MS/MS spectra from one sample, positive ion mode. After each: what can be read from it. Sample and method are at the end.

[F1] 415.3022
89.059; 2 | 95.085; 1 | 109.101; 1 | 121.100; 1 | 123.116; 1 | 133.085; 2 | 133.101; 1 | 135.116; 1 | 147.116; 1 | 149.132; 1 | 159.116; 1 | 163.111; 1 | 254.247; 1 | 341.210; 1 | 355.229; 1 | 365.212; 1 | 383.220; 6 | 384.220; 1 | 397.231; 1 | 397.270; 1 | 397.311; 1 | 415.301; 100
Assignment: The ion is C21H44NaO6+. This ion alone may not settle the call. It comes off at 586 s.

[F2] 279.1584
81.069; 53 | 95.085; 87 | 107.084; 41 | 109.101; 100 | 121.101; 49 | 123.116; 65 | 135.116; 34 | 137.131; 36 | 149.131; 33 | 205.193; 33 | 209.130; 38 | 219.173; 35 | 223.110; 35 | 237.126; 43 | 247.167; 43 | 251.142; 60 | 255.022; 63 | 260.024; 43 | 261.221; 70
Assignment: Ion formula probably C16H23O4+. It comes off at 585 s.
Annotated peaks: m/z 149.131 C11H17+; m/z 137.131 C10H17+; m/z 135.116 C10H15+; m/z 123.116 C9H15+; m/z 121.101 C9H13+; m/z 109.101 C8H13+; m/z 107.084 C8H11+; m/z 95.085 C7H11+; m/z 81.069 C6H9+

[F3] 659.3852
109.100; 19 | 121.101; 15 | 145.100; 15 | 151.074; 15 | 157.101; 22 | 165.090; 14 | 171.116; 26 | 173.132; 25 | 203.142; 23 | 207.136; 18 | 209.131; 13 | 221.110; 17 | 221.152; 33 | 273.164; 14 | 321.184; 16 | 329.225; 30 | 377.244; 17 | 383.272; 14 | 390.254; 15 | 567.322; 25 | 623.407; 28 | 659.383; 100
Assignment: Precursor loses HCl to 623.407. Low-mass fragments fit 173.132 C13H17+, 171.116 C13H15+, 157.101 C12H13+, 145.100 C11H13+, 121.101 C9H13+, 109.100 C8H13+. It comes off at 588 s.

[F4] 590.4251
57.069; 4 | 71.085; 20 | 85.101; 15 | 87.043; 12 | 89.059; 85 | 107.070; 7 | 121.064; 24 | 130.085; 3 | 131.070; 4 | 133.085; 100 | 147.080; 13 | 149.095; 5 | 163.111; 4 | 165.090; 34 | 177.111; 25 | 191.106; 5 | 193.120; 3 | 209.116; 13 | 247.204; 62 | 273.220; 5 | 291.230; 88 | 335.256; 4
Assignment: Tentatively CCCCCCCCCc1ccc(OCCOCCOCCOCCOCCOCCOCCOCCO)cc1 or a related isomer (C31H56O9, [M+NH4]+). It comes off at 593 s.
Ranked candidates for C31H56O9 [M+NH4]+: CCCCCCCCCc1ccc(OCCOCCOCCOCCOCCOCCOCCOCCO)cc1 0.30; CCCCCCC(C)(C)c1ccc(OCCOCCOCCOCCOCCOCCOCCOCCO)cc1 0.20; none of these 0.50
Annotated peaks: m/z 291.230 C19H31O2+; m/z 273.220 C19H29O+; m/z 247.204 C17H27O+; m/z 209.116 C12H17O3+; m/z 191.106 C12H15O2+; m/z 165.090 C10H13O2+; m/z 163.111 C11H15O+; m/z 149.095 C10H13O+; m/z 147.080 C10H11O+; m/z 131.070 C6H11O3+; m/z 121.064 C8H9O+; m/z 107.070 C4H11O3+; m/z 87.043 C4H7O2+; m/z 85.101 C6H13+; m/z 71.085 C5H11+

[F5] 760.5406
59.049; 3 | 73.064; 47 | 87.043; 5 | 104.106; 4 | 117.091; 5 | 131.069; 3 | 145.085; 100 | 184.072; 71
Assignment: Low-mass fragments fit 145.085 C7H13O3+, 87.043 C4H7O2+, 73.064 C4H9O+. It comes off at 581 s.

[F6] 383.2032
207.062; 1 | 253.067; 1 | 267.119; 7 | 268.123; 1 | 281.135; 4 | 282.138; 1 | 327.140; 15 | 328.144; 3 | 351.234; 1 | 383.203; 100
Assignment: [M+Na]+ of C18H32O7, probably Tributyl citrate, CCCCOC(=O)CC(O)(CC(=O)OCCCC)C(=O)OCCCC. Likely class: Carboxylic acids and derivatives. It comes off at 582 s.
Ranked candidates for C18H32O7 [M+Na]+: Tributyl citrate, CCCCOC(=O)CC(O)(CC(=O)OCCCC)C(=O)OCCCC 0.86; tris(2-methylpropyl) 2-hydroxypropane-1,2,3-tricarboxylate, CC(C)COC(=O)CC(O)(CC(=O)OCC(C)C)C(=O)OCC(C)C 0.06; none of these 0.08
Annotated peaks: m/z 383.203 C18H32NaO7+ (precursor); m/z 327.140 C14H24NaO7+ (loss of C4H8); m/z 281.135 C13H22NaO5+; m/z 267.119 C12H20NaO5+

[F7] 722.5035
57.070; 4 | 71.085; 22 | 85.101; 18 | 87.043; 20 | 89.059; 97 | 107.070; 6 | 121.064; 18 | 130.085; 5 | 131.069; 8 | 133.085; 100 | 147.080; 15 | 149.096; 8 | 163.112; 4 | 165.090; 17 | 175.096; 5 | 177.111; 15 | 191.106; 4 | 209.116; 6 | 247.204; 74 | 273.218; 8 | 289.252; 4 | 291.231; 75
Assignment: Tentatively CCCCCCCCCc1ccc(OCCOCCOCCOCCOCCOCCOCCOCCOCCOCCOCCO)cc1 or a related isomer (C37H68O12, [M+NH4]+). Likely class: Phenol ethers. It comes off at 590 s.
Ranked candidates for C37H68O12 [M+NH4]+: CCCCCCCCCc1ccc(OCCOCCOCCOCCOCCOCCOCCOCCOCCOCCOCCO)cc1 0.37; CCCCCCC(C)(C)c1ccc(OCCOCCOCCOCCOCCOCCOCCOCCOCCOCCOCCO)cc1 0.11; CCC(C)CCC(CC)c1ccc(OCCOCCOCCOCCOCCOCCOCCOCCOCCOCCOCCO)cc1 0.06; none of these 0.46
Annotated peaks: m/z 291.231 C19H31O2+; m/z 247.204 C17H27O+; m/z 209.116 C12H17O3+; m/z 191.106 C12H15O2+; m/z 177.111 C8H17O4+; m/z 175.096 C8H15O4+; m/z 165.090 C10H13O2+; m/z 163.112 C11H15O+; m/z 149.096 C10H13O+; m/z 147.080 C10H11O+; m/z 133.085 C6H13O3+; m/z 131.069 C6H11O3+; m/z 121.064 C8H9O+; m/z 107.070 C4H11O3+; m/z 89.059 C4H9O2+; m/z 87.043 C4H7O2+; m/z 85.101 C6H13+; m/z 71.085 C5H11+; m/z 57.070 C4H9+

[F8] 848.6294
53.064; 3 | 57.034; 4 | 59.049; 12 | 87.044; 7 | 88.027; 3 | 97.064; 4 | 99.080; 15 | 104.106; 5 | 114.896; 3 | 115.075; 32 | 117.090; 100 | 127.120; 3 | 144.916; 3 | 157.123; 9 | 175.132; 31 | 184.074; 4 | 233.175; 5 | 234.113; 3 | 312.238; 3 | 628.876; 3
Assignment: [M+NH4]+ of C42H86O15, probably CC(O)COC(C)COC(C)COC(C)COC(C)COC(C)COC(C)COC(C)COC(C)COC(C)COC(C)COC(C)COC(C)COC(C)CO. Likely class: Organooxygen compounds. It comes off at 578 s.
Ranked candidates for C42H86O15 [M+NH4]+: CC(O)COC(C)COC(C)COC(C)COC(C)COC(C)COC(C)COC(C)COC(C)COC(C)COC(C)COC(C)COC(C)COC(C)CO 0.76; none of these 0.24
Annotated peaks: m/z 175.132 C9H19O3+; m/z 157.123 C9H17O2+; m/z 117.090 C6H13O2+; m/z 115.075 C6H11O2+; m/z 99.080 C6H11O+; m/z 87.044 C4H7O2+; m/z 59.049 C3H7O+

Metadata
Source given for the study: environmental samples
MS platform: LTQ Orbitrap Elite
Sample: extract: PPL solid-phase extraction; material: seawater or river water; latitude and longitude as deposited: 32.63 N, 117.14 W; setting: surf zone; method: LC-MS/MS positive mode, LTQ Orbitrap Elite
Dataset: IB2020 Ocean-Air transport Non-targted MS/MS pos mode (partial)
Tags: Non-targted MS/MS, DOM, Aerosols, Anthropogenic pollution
